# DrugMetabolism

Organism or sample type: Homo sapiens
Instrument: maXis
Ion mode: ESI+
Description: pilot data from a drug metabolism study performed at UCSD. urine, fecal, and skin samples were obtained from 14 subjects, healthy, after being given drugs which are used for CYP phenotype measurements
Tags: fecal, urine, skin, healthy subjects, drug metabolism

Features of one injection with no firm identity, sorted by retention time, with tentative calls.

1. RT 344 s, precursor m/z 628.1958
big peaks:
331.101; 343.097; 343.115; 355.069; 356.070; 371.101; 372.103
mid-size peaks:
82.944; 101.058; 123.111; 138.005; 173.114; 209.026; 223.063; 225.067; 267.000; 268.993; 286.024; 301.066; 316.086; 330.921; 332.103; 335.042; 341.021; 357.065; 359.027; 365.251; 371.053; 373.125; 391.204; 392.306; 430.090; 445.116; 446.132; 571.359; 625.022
Likely siloxane background ion. This scan alone may not settle the call. Confidence 0.93.

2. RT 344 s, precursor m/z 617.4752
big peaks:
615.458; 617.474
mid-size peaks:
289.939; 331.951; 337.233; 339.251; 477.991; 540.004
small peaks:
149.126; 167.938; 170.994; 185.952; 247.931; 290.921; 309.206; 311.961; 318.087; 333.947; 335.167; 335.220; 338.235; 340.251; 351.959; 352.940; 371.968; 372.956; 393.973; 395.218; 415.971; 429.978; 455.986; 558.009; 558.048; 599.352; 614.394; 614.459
Tentative composition C36H66NaO6+. This scan alone may not settle the call.

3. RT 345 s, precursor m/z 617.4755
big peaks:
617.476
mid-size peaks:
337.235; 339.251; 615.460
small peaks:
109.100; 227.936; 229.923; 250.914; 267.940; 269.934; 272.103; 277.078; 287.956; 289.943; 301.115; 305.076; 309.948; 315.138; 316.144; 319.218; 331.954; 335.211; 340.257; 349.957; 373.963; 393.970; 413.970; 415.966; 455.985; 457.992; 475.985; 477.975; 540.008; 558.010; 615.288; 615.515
Tentative composition C36H66NaO6+. This scan alone may not settle the call.

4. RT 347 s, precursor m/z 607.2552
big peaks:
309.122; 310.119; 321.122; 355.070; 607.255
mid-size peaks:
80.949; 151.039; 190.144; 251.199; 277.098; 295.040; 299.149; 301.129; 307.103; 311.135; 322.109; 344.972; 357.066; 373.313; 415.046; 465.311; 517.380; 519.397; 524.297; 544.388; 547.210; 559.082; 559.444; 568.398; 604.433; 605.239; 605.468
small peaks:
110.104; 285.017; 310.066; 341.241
Tentative composition C35H35N4O6+. Confidence 0.68.
Assigned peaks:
- 607.255 = C35H35N4O6+ precursor
- 321.122 = C19H17N2O3+
- 309.122 = C18H17N2O3+
- 307.103 = C13H15N4O5+
- 190.144 = C9H20NO3+
- 151.039 = C8H7O3+

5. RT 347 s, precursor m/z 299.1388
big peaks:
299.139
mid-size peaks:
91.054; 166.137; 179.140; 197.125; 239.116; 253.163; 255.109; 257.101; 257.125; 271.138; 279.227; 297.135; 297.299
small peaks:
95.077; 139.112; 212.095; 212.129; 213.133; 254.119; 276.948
Tentative composition C17H19N2O3+. This scan alone may not settle the call.

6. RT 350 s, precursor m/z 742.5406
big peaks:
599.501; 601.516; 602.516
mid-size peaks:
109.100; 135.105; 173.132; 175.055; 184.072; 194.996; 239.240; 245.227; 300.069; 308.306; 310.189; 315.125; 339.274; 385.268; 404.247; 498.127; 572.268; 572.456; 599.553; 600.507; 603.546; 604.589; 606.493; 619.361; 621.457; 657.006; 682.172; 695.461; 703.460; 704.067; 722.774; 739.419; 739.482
Tentative composition C41H77NO8P+. Class: Glycerophospholipids. Confidence 0.75.
Assigned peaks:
- 601.516 = C39H69O4+ (loss of C2H8NO4P)
- 600.507 = C35H71NO4P+ (loss of C6H6O4)
- 599.501 = C39H67O4+ (loss of C2H10NO4P)
- 245.227 = C18H29+
- 184.072 = C5H15NO4P+
- 173.132 = C13H17+
- 109.100 = C8H13+

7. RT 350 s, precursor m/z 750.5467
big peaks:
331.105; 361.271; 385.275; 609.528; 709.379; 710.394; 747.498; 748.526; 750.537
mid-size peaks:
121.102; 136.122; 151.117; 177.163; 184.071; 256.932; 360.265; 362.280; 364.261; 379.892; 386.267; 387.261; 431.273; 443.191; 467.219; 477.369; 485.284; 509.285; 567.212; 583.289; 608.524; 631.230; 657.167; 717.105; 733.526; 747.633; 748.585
Tentative composition C43H77NO7P+.

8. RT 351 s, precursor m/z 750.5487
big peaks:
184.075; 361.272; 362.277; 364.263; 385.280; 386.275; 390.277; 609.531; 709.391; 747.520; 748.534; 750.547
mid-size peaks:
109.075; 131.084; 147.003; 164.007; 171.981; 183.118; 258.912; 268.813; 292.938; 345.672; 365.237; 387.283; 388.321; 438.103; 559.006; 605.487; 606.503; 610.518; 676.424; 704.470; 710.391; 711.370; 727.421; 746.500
Tentative composition C43H77NO7P+. Class: Glycerophospholipids. Confidence 0.58.
Assigned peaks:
- 750.547 = C43H77NO7P+ precursor
- 609.531 = C38H74O3P+ (loss of C5H3NO4)
- 388.321 = C25H42NO2+
- 361.272 = C23H37O3+
- 184.075 = C12H10NO+
- 131.084 = C10H11+

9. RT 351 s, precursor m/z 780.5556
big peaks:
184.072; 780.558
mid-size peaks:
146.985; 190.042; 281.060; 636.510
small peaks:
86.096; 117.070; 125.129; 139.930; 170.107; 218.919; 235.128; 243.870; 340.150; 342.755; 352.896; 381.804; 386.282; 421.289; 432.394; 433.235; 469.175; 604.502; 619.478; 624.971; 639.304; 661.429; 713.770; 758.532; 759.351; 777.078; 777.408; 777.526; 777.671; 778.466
Probably PC 36:5, C44H78NO8P, as [M+H]+. Confidence 0.75.
Assigned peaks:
- 780.558 = C44H79NO8P+ precursor
- 636.510 = C38H71NO4P+ (loss of C6H8O4)
- 184.072 = C5H15NO4P+
- 86.096 = C5H12N+

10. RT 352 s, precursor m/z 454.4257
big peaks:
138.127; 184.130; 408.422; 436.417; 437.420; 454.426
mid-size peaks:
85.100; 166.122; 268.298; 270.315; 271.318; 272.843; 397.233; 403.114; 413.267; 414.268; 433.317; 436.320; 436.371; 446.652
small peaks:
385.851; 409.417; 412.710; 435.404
[M+H]+ of C28H55NO3; a weak lead is 10-(octadecylamino)-10-oxodecanoic acid, CCCCCCCCCCCCCCCCCCNC(=O)CCCCCCCCC(=O)O or something close to it. Class: Fatty Acyls. Confidence 0.64.
Assigned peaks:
- 454.426 = C28H56NO3+ precursor
- 436.417 = C28H54NO2+ (loss of H2O)
- 408.422 = C27H54NO+ (loss of CH2O2)
- 270.315 = C18H40N+ (loss of C10H16O3)
- 268.298 = C18H38N+ (loss of C10H18O3)
- 166.122 = C10H16NO+
- 138.127 = C9H16N+
- 85.100 = C6H13+
Ranked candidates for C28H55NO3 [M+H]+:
- 10-(octadecylamino)-10-oxodecanoic acid, CCCCCCCCCCCCCCCCCCNC(=O)CCCCCCCCC(=O)O: 64%
- something else: 36%

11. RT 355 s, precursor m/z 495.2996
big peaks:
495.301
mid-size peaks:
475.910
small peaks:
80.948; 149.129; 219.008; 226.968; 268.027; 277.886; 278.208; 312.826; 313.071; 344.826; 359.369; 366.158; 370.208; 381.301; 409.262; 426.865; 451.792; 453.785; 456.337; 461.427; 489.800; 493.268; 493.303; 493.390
Composition C29H45NaO3P+; not identified further. This ion alone may not settle the call.

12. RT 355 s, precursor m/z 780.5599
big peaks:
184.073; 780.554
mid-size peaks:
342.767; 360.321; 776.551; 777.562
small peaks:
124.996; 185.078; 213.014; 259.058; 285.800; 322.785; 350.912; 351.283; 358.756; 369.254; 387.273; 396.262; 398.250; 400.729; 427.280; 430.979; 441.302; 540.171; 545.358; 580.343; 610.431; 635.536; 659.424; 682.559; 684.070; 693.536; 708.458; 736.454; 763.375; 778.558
Tentative composition C44H79NO8P+. Class: Glycerophospholipids. Confidence 0.58.

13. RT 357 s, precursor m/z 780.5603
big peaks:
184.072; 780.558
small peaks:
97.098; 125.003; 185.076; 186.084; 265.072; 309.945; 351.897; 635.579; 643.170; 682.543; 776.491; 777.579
C44H79NO8P+; most likely C44H78NO8P as [M+H]+. No structure assigned. Class: Glycerophospholipids. Confidence 0.75.
Assigned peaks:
- 780.558 = C44H79NO8P+ precursor
- 184.072 = C5H15NO4P+

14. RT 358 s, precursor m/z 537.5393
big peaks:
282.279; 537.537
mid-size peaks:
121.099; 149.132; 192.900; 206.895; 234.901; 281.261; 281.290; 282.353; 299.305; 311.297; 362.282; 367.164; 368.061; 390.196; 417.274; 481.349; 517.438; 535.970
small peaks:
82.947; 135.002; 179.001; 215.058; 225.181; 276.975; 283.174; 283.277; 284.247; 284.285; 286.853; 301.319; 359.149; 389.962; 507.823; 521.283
[M+H]+ of C34H68N2O2; a weak lead is N-[2-(hexadecanoylamino)ethyl]hexadecanamide, CCCCCCCCCCCCCCCC(=O)NCCNC(=O)CCCCCCCCCCCCCCC or something close to it. Class: Fatty Acyls. This scan alone may not settle the call. Confidence 0.62.
Assigned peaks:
- 537.537 = C34H69N2O2+ precursor
- 301.319 = C18H41N2O+
- 299.305 = C18H39N2O+
- 282.279 = C18H36NO+
- 149.132 = C11H17+
- 121.099 = C9H13+
Ranked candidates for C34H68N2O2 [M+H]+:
- N-[2-(hexadecanoylamino)ethyl]hexadecanamide, CCCCCCCCCCCCCCCC(=O)NCCNC(=O)CCCCCCCCCCCCCCC: 62%
- something else: 38%

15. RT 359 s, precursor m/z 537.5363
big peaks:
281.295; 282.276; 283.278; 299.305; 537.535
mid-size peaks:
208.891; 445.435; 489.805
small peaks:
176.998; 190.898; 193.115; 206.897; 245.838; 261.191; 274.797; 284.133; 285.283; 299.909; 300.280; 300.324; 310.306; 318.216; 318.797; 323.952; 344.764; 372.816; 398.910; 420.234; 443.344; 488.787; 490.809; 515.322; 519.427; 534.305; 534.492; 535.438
Tentative composition C34H69N2O2+. Confidence 0.56.
Assigned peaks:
- 537.535 = C34H69N2O2+ precursor
- 445.435 = C31H57O+ (loss of C3H12N2O)
- 310.306 = C20H40NO+
- 300.324 = C19H42NO+
- 299.305 = C18H39N2O+
- 282.276 = C18H36NO+
- 281.295 = C18H37N2+
Ranked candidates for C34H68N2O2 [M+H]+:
- N-[2-(hexadecanoylamino)ethyl]hexadecanamide, CCCCCCCCCCCCCCCC(=O)NCCNC(=O)CCCCCCCCCCCCCCC: 38%
- something else: 62%

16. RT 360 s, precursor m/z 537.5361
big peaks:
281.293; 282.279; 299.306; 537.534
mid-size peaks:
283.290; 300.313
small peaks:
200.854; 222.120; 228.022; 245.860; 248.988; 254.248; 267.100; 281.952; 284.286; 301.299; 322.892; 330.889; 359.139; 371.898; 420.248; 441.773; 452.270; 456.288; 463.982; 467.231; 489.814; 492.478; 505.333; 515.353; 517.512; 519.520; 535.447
[M+H]+ of C34H68N2O2; a weak lead is N-[2-(hexadecanoylamino)ethyl]hexadecanamide, CCCCCCCCCCCCCCCC(=O)NCCNC(=O)CCCCCCCCCCCCCCC or something close to it. Class: Fatty Acyls. Confidence 0.63.
Assigned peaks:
- 537.534 = C34H69N2O2+ precursor
- 299.306 = C18H39N2O+
- 282.279 = C18H36NO+
- 281.293 = C18H37N2+
Ranked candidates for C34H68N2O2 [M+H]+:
- N-[2-(hexadecanoylamino)ethyl]hexadecanamide, CCCCCCCCCCCCCCCC(=O)NCCNC(=O)CCCCCCCCCCCCCCC: 63%
- something else: 37%
